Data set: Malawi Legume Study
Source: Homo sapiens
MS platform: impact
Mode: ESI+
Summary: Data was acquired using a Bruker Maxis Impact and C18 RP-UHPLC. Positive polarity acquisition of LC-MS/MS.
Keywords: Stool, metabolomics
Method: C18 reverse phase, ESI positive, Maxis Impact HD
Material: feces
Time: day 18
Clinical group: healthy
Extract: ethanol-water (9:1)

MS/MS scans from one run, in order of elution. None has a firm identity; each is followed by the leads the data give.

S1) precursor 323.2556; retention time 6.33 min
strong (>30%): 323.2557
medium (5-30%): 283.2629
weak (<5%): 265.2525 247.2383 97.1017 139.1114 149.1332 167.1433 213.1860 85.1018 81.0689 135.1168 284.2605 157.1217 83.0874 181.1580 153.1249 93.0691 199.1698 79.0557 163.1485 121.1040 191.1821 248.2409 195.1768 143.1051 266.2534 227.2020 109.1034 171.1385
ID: Tentative composition C18H36NaO3+. Confidence 0.85.
Fragment ions: 323.2557 = precursor; 283.2629 = C18H35O2+ loss of HNaO; 265.2525 = C18H33O+ loss of H3NaO2; 227.2020 = C14H27O2+ loss of C4H9NaO; 213.1860 = C13H25O2+; 199.1698 = C12H23O2+; 181.1580 = C12H21O+; 171.1385 = C10H19O2+; 167.1433 = C11H19O+; 163.1485 = C12H19+; 157.1217 = C9H17O2+; 153.1249 = C8H18NaO+; 149.1332 = C11H17+; 139.1114 = C9H15O+; 135.1168 = C10H15+; 97.1017 = C7H13+; 93.0691 = C7H9+; 85.1018 = C6H13+; 81.0689 = C6H9+

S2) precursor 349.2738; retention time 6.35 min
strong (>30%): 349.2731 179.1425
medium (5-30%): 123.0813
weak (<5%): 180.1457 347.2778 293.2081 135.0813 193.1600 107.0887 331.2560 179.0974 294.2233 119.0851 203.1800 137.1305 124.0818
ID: [M+H]+ of C22H36O3; a weak lead is 12,15-Epoxy-13,14-dimethyleicosa-10,12,14-trienoic acid, CCCCCc1oc(C=CCCCCCCCCC(=O)O)c(C)c1C or something close to it. Confidence 0.51.
Chance of each structure for C22H36O3 [M+H]+: 12,15-Epoxy-13,14-dimethyleicosa-10,12,14-trienoic acid, CCCCCc1oc(C=CCCCCCCCCC(=O)O)c(C)c1C (0.31); 10-(4-octylfuran-3-yl)dec-8-enoic acid, CCCCCCCCc1cocc1CC=CCCCCCCC(=O)O (0.04); none of these (0.65)
Fragment ions: 349.2731 = precursor; 179.1425 = C12H19O+; 135.0813 = C9H11O+; 123.0813 = C8H11O+

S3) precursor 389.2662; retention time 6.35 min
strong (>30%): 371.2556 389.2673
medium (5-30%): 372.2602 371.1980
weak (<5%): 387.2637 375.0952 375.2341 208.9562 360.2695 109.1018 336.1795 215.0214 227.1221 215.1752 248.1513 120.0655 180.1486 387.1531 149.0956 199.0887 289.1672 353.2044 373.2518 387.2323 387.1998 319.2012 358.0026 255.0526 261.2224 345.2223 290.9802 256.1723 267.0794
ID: Tentative composition C24H37O4+. A better scan would help confirm this.

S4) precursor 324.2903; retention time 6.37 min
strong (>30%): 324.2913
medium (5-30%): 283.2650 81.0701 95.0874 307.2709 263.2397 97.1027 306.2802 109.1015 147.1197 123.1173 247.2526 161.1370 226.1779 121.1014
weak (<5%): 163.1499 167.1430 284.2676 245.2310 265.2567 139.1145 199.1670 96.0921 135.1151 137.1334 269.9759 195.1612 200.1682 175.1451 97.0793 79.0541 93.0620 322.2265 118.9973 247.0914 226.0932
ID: The ion is C20H38NO2+. A better scan would help confirm this.

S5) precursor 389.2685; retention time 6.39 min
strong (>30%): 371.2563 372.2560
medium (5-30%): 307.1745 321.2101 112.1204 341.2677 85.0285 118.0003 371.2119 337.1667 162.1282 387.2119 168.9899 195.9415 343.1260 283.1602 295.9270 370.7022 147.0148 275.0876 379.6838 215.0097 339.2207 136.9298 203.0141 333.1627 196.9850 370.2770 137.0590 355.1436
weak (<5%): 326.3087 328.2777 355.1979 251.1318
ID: Fragments with one fitting formula: 162.1282 C11H16N+, 85.0285 C4H5O2+. Formula: undetermined. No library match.

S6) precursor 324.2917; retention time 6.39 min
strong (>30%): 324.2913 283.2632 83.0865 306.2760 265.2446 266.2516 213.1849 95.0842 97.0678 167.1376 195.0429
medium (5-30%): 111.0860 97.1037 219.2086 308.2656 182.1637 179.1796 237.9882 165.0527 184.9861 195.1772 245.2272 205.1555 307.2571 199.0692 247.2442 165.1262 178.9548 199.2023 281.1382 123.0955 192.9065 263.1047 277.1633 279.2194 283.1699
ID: The ion is C20H38NO2+. A better scan would help confirm this.

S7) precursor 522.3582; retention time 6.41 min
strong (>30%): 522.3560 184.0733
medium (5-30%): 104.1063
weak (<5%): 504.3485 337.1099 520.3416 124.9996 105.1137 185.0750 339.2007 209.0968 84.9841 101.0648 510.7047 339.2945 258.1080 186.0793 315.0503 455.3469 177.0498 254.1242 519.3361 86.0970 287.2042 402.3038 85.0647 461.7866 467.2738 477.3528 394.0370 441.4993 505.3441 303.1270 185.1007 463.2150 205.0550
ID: The ion is C26H53NO7P+. A better scan would help confirm this. Confidence 0.96.
Fragment ions: 522.3560 = precursor; 184.0733 = C5H15NO4P+; 104.1063 = C5H14NO+

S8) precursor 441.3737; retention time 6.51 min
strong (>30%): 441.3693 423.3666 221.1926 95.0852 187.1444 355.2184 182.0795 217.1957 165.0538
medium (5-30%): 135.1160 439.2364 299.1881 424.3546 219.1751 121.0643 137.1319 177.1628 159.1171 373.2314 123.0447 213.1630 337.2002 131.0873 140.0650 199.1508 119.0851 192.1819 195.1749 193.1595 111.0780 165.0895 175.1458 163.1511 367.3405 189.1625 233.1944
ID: The ion at 221.1926 would be the monomer if this is a proton-bound dimer. Fragments with one fitting formula: 159.1171 C12H15+, 137.1319 C10H17+, 123.0447 C7H7O2+, 119.0851 C9H11+, 95.0852 C7H11+. Formula: undetermined. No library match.

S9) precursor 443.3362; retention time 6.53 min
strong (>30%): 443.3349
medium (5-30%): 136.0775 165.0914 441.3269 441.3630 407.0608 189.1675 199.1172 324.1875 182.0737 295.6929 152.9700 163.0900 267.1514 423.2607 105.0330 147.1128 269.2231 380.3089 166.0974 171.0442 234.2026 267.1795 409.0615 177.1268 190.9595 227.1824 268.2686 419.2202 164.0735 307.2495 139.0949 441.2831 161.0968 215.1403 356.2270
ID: Fragments with one fitting formula: 147.1128 C6H15N2O2+. Formula: undetermined. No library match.

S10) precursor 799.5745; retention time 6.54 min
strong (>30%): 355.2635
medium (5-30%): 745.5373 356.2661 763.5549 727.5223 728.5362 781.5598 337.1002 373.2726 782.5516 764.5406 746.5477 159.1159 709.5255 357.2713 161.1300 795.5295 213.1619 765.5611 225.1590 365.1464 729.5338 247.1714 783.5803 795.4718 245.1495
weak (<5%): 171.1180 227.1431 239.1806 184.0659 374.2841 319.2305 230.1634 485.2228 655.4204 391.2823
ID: Ion C48H79O9+, likely [M+H]+ of C48H78O9; structure open. Confidence 0.83.
Chance of each structure for C48H78O9 [M+H]+: CC(CCC(=O)OC1CCC2(C)C(C1)CC(O)C1C2CC(O)C2(C)C(C(C)CCC(=O)O)CCC12)C1CCC2C3C(O)CC4CC(O)CCC4(C)C3CC(O)C12C (0.48); CC(CCC(=O)OC(=O)CCC(C)C1CCC2C3C(O)CC4CC(O)CCC4(C)C3CC(O)C12C)C1CCC2C3C(O)CC4CC(O)CCC4(C)C3CC(O)C12C (0.07); none of these (0.45)
Fragment ions: 781.5598 = C48H77O8+ loss of H2O; 763.5549 = C48H75O7+ loss of 2 H2O; 745.5373 = C48H73O6+ loss of 3 H2O; 729.5338 = C44H73O8+ loss of C4H6O; 728.5362 = C48H72O5+•; 709.5255 = C41H73O9+ loss of C7H6; 373.2726 = C24H37O3+; 355.2635 = C24H35O2+; 239.1806 = C18H23+; 227.1431 = C16H19O+; 171.1180 = C13H15+

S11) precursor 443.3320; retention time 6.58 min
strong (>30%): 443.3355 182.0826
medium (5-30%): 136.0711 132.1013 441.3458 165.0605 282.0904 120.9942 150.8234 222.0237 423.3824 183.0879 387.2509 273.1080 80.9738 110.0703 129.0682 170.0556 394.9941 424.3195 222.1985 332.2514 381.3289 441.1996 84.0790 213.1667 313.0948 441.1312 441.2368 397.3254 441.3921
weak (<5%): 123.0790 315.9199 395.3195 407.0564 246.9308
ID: Mass differences fit CH2O2 to 397.3254. Fragments with one fitting formula: 170.0556 C6H8N3O3+. Formula: undetermined. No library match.

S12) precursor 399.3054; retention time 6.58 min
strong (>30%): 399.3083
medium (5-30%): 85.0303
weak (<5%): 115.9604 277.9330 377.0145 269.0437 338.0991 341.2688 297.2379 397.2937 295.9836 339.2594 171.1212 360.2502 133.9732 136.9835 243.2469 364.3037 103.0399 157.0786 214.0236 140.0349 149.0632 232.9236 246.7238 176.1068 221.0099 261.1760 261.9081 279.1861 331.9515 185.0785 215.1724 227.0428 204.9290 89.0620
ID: Fragments with one fitting formula: 140.0349 C6H6NO3+, 103.0399 C4H7O3+. Formula: undetermined. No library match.

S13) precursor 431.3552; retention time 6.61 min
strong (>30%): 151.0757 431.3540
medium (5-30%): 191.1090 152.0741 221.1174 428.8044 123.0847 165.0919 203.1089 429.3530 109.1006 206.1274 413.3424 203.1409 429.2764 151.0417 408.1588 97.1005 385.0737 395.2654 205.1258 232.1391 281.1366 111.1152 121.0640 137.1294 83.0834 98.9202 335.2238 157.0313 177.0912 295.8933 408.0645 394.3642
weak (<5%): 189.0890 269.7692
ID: Fragments with one fitting formula: 165.0919 C10H13O2+, 109.1006 C8H13+, 97.1005 C7H13+. Ranked ion formulas (unconfirmed): C25H51O3S+ (56% of fragment height). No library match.

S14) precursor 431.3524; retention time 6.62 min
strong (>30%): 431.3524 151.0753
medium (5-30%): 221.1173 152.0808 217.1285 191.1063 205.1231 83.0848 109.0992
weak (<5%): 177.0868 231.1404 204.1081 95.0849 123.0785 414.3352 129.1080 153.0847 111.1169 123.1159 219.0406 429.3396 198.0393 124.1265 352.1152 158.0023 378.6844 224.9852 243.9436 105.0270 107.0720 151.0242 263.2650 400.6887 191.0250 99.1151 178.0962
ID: Ion C28H47O3+, likely [M+H]+ of C28H46O3; structure open. Class: Prenol lipids. Confidence 0.81.
Chance of each structure for C28H46O3 [M+H]+: Cc1c(O)cc2c(c1C)OC(C)(C(=O)CCC(C)CCCC(C)CCCC(C)C)CC2 (in silico) (0.08); Cc1c(O)cc2c(c1C)OC(C)(CCCC(C)CCCC(C)CCCC(C)C)CC2=O (0.04); none of these (0.88)
Fragment ions: 431.3524 = precursor; 221.1173 = C13H17O3+; 205.1231 = C13H17O2+; 191.1063 = C12H15O2+; 151.0753 = C9H11O2+; 83.0848 = C6H11+

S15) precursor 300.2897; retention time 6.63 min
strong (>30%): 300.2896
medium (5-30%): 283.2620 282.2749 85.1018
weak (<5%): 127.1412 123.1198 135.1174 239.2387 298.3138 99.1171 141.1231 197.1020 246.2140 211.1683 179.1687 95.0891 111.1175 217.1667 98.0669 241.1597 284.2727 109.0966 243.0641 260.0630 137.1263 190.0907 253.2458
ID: The ion is C18H38NO2+.

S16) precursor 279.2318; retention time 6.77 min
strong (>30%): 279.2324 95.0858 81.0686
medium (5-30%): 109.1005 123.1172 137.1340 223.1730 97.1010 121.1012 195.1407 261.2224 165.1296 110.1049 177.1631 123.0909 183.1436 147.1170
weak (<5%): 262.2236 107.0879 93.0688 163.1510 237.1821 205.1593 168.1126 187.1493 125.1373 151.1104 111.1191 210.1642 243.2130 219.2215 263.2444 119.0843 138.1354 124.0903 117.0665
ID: The ion is C18H31O2+. A better scan would help confirm this. Confidence 0.97.
Fragment ions: 279.2324 = precursor; 261.2224 = C18H29O+ loss of H2O; 205.1593 = C14H21O+ loss of C4H10O; 177.1631 = C13H21+; 147.1170 = C11H15+; 123.1172 = C9H15+; 121.1012 = C9H13+; 109.1005 = C8H13+; 97.1010 = C7H13+; 95.0858 = C7H11+
